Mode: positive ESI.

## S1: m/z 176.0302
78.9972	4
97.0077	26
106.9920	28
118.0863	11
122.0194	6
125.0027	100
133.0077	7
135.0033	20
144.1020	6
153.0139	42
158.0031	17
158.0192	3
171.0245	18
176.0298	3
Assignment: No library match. No formula scored well. Observed at 53 s.

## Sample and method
Source given for the study: environmental samples
Mass spectrometer: Q Exactive
This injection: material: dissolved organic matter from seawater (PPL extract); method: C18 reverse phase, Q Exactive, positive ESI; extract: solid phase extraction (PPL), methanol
Data set: Lab ETNP 2017 and 2018
